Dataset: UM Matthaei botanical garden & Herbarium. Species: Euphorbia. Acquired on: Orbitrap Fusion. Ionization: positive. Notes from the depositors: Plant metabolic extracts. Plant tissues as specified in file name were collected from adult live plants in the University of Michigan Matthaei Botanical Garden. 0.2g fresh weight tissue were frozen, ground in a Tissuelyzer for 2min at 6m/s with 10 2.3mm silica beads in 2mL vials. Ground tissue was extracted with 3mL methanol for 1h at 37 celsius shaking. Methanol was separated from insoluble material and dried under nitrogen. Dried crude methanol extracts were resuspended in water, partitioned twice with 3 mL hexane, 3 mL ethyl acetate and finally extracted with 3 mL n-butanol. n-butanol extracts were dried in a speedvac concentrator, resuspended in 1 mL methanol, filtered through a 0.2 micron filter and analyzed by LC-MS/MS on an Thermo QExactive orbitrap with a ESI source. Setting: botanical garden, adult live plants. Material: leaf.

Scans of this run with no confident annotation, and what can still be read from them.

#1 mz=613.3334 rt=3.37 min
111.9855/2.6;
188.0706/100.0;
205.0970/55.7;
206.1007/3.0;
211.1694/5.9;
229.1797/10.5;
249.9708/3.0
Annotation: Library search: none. Candidate ion formulas, none certain: C27H53N2O11S+, score 0.14.

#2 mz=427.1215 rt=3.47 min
62.8879/1.3;
84.9621/1.7;
139.0393/2.9 "C7H7O3+";
142.8559/1.6;
185.0423/2.9 "C6H10NaO5+";
219.1379/2.1 "C14H19O2+";
264.0609/4.0 "C11H13NaO6+•";
265.0677/27.6 "C11H14NaO6+ (loss of C6H10O5)";
265.1440/5.6 "C15H21O4+ (loss of C2H3NaO7)";
427.1219/100.0 "C17H24NaO11+ precursor"
Annotation: Likely formula C17H24O11 ([M+Na]+, ion C17H24NaO11+).

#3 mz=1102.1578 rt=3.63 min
81.0340/16.2 "C5H5O+";
109.0286/15.2 "C6H5O2+";
127.0390/5.3 "C6H7O3+";
153.0187/4.4 "C7H5O4+";
167.0338/8.5 "C8H7O4+";
177.0178/4.5 "C9H5O4+";
185.0448/8.2 "C8H9O5+";
213.0389/9.4 "C9H9O6+";
221.0076/41.6;
231.0494/2.2;
239.0182/10.9 "C10H7O7+";
259.0246/2.6;
276.0263/2.5;
277.0338/58.4 "C13H9O7+";
303.0132/79.6;
321.0240/4.7 "C14H9O9+";
347.0414/2.8;
429.0452/2.2;
433.0408/3.7;
451.0506/20.7 "C19H15O13+";
469.0622/8.8 "C19H17O14+";
559.0735/2.1;
595.0905/12.3;
747.3036/2.3;
915.1083/100.0 "C39H31O26+ (loss of C7H9NO5)";
1072.4152/2.3
Annotation: Likely formula C46H36O31 ([M+NH4]+, ion C46H40NO31+). Class: Tannins.
Possible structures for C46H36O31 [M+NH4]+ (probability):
O=C(OC1OC2COC(=O)c3cc(O)c(O)c(O)c3-c3c(cc(O)c(O)c3O)C(=O)OC3C2OC(=O)C24CC5(O)OC6(OCC(O)C6O)C2OC2(O)C4c4c(cc(O)c(O)c4OC52O)C(=O)OC13)c1cc(O)c(O)c(O)c1, p=0.14
O=C(OC1OC2COC(=O)c3cc(O)c(O)c(O)c3-c3c(cc(O)c(O)c3O)C(=O)OC3C2OC(=O)C24CC5(O)OC6(OCC(O)C6O)C2OC5(O)C2(O)Oc5c(O)c(O)cc(c5C42)C(=O)OC13)c1cc(O)c(O)c(O)c1, p=0.08
other, p=0.78

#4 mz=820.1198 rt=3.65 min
127.0391/4.0 "C6H7O3+";
185.0081/6.2 "C7H5O6+";
187.0239/2.2;
259.0236/10.6 "C13H7O6+";
260.0308/8.5;
261.0392/49.7 "C13H9O6+";
275.0173/4.3 "C13H7O7+";
287.0193/4.2;
427.0294/100.0 "C20H11O11+";
434.9958/3.9;
445.0398/51.9 "C20H13O12+";
453.0084/85.4;
471.0192/53.9 "C21H11O13+";
489.0293/2.4;
513.0280/6.1 "C23H13O14+";
579.0381/2.2;
597.0488/3.7;
615.0603/12.7 "C27H19O17+";
633.0724/11.1 "C27H21O18+ (loss of C7H9NO5)"
Annotation: Likely formula C34H26O23 ([M+NH4]+, ion C34H30NO23+). Class: Tannins.
Possible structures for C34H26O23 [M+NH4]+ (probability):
Mallotinic acid, O=C(OC1OC2COC(=O)c3cc(O)c(O)c(O)c3-c3c(cc(Oc4c(C(=O)O)cc(O)c(O)c4O)c(O)c3O)C(=O)OC(C2O)C1O)c1cc(O)c(O)c(O)c1, p=0.12
O=C(OC1OC2COC(=O)c3cc(Oc4c(C(=O)O)cc(O)c(O)c4O)c(O)c(O)c3-c3c(cc(O)c(O)c3O)C(=O)OC2C(O)C1O)c1cc(O)c(O)c(O)c1, p=0.05
O=C(OC1C(O)OC2COC(=O)c3cc(O)c(O)c(O)c3-c3c(cc(Oc4c(C(=O)O)cc(O)c(O)c4O)c(O)c3O)C(=O)OC2C1O)c1cc(O)c(O)c(O)c1, p=0.04
other, p=0.79

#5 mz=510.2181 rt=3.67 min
69.0341/7.3 "C4H5O+";
71.0498/11.2 "C4H7O+";
83.0499/3.7;
85.0289/24.5 "C4H5O2+";
129.0546/19.5 "C6H9O3+";
147.0646/6.0 "C6H11O4+";
153.0551/4.0 "C8H9O3+";
170.0565/2.5;
185.0807/100.0 "C9H13O4+";
197.0814/4.6 "C10H13O4+";
209.0821/3.3;
227.0914/4.9 "C11H15O5+";
251.0920/5.0 "C13H15O5+";
277.1063/9.6 "C15H17O5+";
295.1193/5.0
Annotation: [M+NH4]+ of C21H32O13; a weak lead is COc1cc(OC2OC(CO)C(O)C(O)C2OC2OC(C)C(O)C(O)C2O)cc(OC)c1OC or something close to it.

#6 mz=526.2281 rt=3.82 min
85.0288/3.9;
137.0596/12.8 "C8H9O2+";
145.0499/2.5;
149.0596/3.6;
151.0753/19.9 "C9H11O2+";
175.0752/10.9 "C11H11O2+";
223.8232/2.1;
271.0960/10.6 "C16H15O4+";
273.1122/11.5 "C16H17O4+";
299.1274/30.4 "C18H19O4+";
317.1380/100.0 "C18H21O5+";
484.3197/2.2
Annotation: [M+NH4]+ of C25H32O11; a weak lead is 4,7'-Epoxy-3'-methoxy-4',5,9,9'-lignanetetrol 9'-glucoside, COc1cc(C2Oc3c(O)cc(CCCO)cc3C2COC2OC(CO)C(O)C(O)C2O)ccc1O or something close to it. Class: 2-arylbenzofuran flavonoids.
Possible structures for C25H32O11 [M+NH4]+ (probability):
4,7'-Epoxy-3'-methoxy-4',5,9,9'-lignanetetrol 9'-glucoside, COc1cc(C2Oc3c(O)cc(CCCO)cc3C2COC2OC(CO)C(O)C(O)C2O)ccc1O, p=0.28
Massonianoside D, COc1cc(C2Oc3c(O)cc(CCCO)cc3C2CO)ccc1OC1OC(CO)C(O)C(O)C1O, p=0.04
other, p=0.68

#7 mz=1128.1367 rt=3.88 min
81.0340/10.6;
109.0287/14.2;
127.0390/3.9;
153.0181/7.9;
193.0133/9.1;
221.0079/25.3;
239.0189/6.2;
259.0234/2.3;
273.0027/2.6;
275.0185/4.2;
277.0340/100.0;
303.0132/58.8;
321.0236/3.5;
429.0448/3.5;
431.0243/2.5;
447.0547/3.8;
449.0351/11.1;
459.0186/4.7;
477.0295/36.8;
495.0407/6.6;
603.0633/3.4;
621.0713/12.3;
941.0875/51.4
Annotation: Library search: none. No confident formula. Fragments with one fitting formula: 109.0287 C6H5O2+, 81.0340 C5H5O+.

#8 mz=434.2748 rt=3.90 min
85.0289/6.0 "C4H5O2+";
125.0962/13.4 "C8H13O+";
129.0546/4.4 "C6H9O3+";
149.0961/13.8 "C10H13O+";
151.1120/2.7;
153.0908/3.6;
163.1481/2.9;
191.1429/18.2 "C13H19O+";
209.1534/100.0 "C13H21O2+";
227.1639/19.5 "C13H23O3+"
Annotation: Likely formula C21H36O8 ([M+NH4]+, ion C21H40NO8+).

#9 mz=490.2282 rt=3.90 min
57.0344/4.0;
71.0498/45.4 "C4H7O+";
75.0446/5.2 "C3H7O2+";
83.0497/8.5 "C5H7O+";
85.0289/100.0 "C4H5O2+";
97.0288/3.4;
107.0494/60.3 "C7H7O+";
111.0442/6.4 "C6H7O2+";
127.0392/5.4 "C6H7O3+";
129.0546/77.9 "C6H9O3+";
131.0490/2.7;
145.0492/4.6 "C6H9O4+";
146.0807/2.5;
147.0651/37.2 "C6H11O4+";
149.0596/17.4 "C9H9O2+";
164.0916/5.6 "C6H14NO4+";
165.0910/24.3 "C10H13O2+";
173.0598/3.0;
189.0911/6.3 "C12H13O2+";
207.1013/7.6 "C12H15O3+";
217.0878/3.8;
231.1012/4.8 "C14H15O3+";
235.0958/3.1;
255.0852/3.9;
257.1165/2.3;
309.1169/2.6;
336.8357/2.2
Annotation: [M+NH4]+ of C22H32O11; a weak lead is Eugenol rutinoside, C=CCc1ccc(OC2OC(COC3OC(C)C(O)C(O)C3O)C(O)C(O)C2O)c(OC)c1 or something close to it.
Possible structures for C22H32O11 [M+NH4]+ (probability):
Eugenol rutinoside, C=CCc1ccc(OC2OC(COC3OC(C)C(O)C(O)C3O)C(O)C(O)C2O)c(OC)c1, p=0.35
other, p=0.65

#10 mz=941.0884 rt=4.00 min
69.0342/3.6;
81.0340/13.7 "C5H5O+";
109.0286/18.4 "C6H5O2+";
127.0392/5.7 "C6H7O3+";
193.0131/22.9 "C9H5O5+";
211.0235/2.0;
221.0079/45.2;
239.0177/5.5 "C10H7O7+";
259.0249/3.3;
267.0138/2.8;
273.0031/3.2;
275.0184/6.0 "C13H7O7+";
277.0340/100.0 "C13H9O7+";
303.0132/77.6;
321.0228/2.5;
429.0449/2.2;
431.0254/2.8;
447.0569/3.0;
449.0361/6.0 "C19H13O13+";
459.0183/5.9 "C20H11O13+";
477.0300/20.8 "C20H13O14+";
621.0705/5.2 "C26H21O18+";
941.0834/4.5 "C40H29O27+ precursor"
Annotation: Best ion formula, uncertain: C40H29O27+. Class: Tannins.

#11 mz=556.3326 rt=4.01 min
57.0707/2.2;
61.0293/2.2;
69.0341/3.1;
81.0701/9.5 "C6H9+";
82.8714/2.1;
83.0862/6.8 "C6H11+";
85.0289/76.2 "C4H5O2+";
91.0396/3.5;
95.0859/18.5 "C7H11+";
97.0286/14.8 "C5H5O2+";
97.1017/7.1 "C7H13+";
109.0289/4.3 "C6H5O2+";
109.1014/29.5 "C8H13+";
115.1121/5.7 "C7H15O+";
123.1170/44.1 "C9H15+";
127.0390/37.9 "C6H7O3+";
137.1326/17.8 "C10H17+";
139.1481/4.0 "C10H19+";
145.0495/92.2 "C6H9O4+";
163.0600/56.3 "C6H11O5+";
179.1793/100.0 "C13H23+";
197.1899/93.2 "C13H25O+";
305.1319/2.4;
325.1133/2.0;
336.8436/2.7;
359.2435/9.1 "C19H35O6+ (loss of C6H15NO6)";
377.2528/4.1 "C19H37O7+ (loss of C6H13NO5)";
413.3711/2.1;
465.5098/2.2
Annotation: [M+NH4]+ of C25H46O12; a weak lead is CC(CCC1C(C)CC(OC2OC(CO)C(O)C(O)C2O)CC1(C)C)OC1OC(CO)C(O)C(O)C1O or something close to it.

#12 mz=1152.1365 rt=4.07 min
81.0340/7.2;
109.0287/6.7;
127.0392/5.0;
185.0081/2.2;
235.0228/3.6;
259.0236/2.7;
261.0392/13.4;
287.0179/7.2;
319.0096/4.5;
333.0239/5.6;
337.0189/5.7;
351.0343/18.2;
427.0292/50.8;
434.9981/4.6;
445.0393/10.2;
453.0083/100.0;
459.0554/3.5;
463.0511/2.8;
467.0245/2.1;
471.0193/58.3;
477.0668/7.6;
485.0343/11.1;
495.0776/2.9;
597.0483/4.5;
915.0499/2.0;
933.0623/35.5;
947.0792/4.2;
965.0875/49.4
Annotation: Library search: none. No confident formula. Fragments with one fitting formula: 127.0392 C6H7O3+, 109.0287 C6H5O2+, 81.0340 C5H5O+.

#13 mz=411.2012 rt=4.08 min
85.0289/2.4;
173.0962/3.3;
185.1325/3.3;
203.1429/100.0 "C14H19O+";
213.1273/9.2 "C15H17O+ (loss of C6H14O7)";
231.1379/14.9 "C15H19O2+ (loss of C6H12O6)";
233.1535/8.8 "C15H21O2+ (loss of C6H10O6)";
249.1482/74.4 "C15H21O3+ (loss of C6H10O5)";
411.2008/59.9 "C21H31O8+ precursor"
Annotation: Likely formula C21H30O8 ([M+H]+, ion C21H31O8+).

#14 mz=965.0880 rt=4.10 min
69.0342/4.1 "C4H5O+";
81.0340/9.1 "C5H5O+";
109.0285/6.7 "C6H5O2+";
127.0391/5.6 "C6H7O3+";
185.0081/4.4 "C7H5O6+";
219.0286/2.4;
235.0228/4.5 "C11H7O6+";
259.0231/3.7;
261.0390/16.2 "C13H9O6+";
273.0029/2.2;
275.0180/2.6;
287.0182/7.6;
300.9980/2.6;
319.0077/6.6;
333.0233/3.4;
337.0186/8.8 "C14H9O10+";
351.0344/11.5 "C15H11O10+";
426.0248/2.6;
427.0294/45.2 "C20H11O11+";
434.9973/6.3;
445.0405/5.9 "C20H13O12+";
453.0085/100.0;
459.0549/2.3;
463.0523/2.7;
471.0188/27.4 "C21H11O13+";
477.0646/2.9;
485.0342/11.4 "C22H13O13+";
933.0626/4.3 "C41H25O26+ (loss of CH4O)";
965.0858/4.8 "C42H29O27+ precursor"
Annotation: Best ion formula, uncertain: C42H29O27+.

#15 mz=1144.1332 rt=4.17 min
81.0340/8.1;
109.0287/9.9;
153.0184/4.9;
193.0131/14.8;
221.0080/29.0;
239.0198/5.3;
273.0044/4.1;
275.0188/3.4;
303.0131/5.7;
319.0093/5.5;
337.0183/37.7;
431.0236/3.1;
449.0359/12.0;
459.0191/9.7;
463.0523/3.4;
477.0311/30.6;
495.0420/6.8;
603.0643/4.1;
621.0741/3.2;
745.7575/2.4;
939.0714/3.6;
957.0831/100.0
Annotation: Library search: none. No confident formula. Fragments with one fitting formula: 109.0287 C6H5O2+, 81.0340 C5H5O+.

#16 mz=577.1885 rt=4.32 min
164.0395/2.6;
197.0201/100.0 "C10H6NaO3+";
283.0931/73.2 "C15H16NaO4+";
445.1460/41.4 "C21H26NaO9+ (loss of C5H8O4)";
577.1869/9.1 "C26H34NaO13+ precursor"
Annotation: Best ion formula, uncertain: C26H34NaO13+. A better scan would help confirm this.
